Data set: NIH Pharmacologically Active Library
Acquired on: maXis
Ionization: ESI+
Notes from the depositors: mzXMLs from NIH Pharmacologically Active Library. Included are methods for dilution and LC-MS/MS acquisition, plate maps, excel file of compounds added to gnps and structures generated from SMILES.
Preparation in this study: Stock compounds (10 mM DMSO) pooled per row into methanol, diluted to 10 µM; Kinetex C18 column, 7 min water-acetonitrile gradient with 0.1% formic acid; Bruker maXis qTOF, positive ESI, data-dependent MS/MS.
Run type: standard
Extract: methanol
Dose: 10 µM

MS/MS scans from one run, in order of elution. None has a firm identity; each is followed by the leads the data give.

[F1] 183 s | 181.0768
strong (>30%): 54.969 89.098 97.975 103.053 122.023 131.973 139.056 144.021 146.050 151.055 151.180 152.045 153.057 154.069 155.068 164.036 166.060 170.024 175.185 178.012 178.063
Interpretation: Composition C12H9N2+; not identified further. This scan alone may not settle the call. Much of the strong signal is not assigned to this ion.

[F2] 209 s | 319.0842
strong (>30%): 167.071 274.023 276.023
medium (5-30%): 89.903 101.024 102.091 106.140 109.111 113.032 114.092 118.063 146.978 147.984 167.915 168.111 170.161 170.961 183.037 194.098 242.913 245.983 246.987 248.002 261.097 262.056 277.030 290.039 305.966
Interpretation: Tentative composition C16H20BrN2+. This scan alone may not settle the call. Much of the strong signal is not assigned to this ion.

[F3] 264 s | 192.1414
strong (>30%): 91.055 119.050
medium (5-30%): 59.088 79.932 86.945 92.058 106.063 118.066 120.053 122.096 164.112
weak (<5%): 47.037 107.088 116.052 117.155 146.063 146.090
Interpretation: [M+H]+ of C12H17NO, probably DEET, CCN(CC)C(=O)c1cccc(C)c1.
Assigned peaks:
- 122.096 C8H12N+ (loss of C4H6O)
- 119.050 C8H7O+ (*C(=O)c1cccc(C)c1)
- 118.066 C8H8N+ (loss of C4H10O)
- 91.055 C7H7+ (*c1cccc(C)c1)
Possible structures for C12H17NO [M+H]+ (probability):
- DEET, CCN(CC)C(=O)c1cccc(C)c1: 0.88
- not listed: 0.12

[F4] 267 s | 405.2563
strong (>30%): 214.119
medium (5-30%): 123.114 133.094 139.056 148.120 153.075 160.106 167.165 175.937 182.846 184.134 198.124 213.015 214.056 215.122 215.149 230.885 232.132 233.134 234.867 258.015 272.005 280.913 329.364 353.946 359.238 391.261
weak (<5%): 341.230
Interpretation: [2M+Na]+ of C12H17NO, probably DEET, CCN(CC)C(=O)c1cccc(C)c1. Another ion of the same compound would help confirm this.
Assigned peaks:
- 233.134 C18H17+
- 215.149 C12H20N2Na+
- 214.119 C12H17NNaO+
- 198.124 C12H17NNa+
- 184.134 C10H18NO2+
- 139.056 C11H7+

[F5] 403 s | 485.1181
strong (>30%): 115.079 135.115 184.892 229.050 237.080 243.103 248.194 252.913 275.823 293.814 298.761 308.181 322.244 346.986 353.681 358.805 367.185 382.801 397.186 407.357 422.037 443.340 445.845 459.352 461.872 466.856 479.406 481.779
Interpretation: Tentative composition C23H21F3N2NaO3S+. Another ion of the same compound would help confirm this. Much of the strong signal is not assigned to this ion.
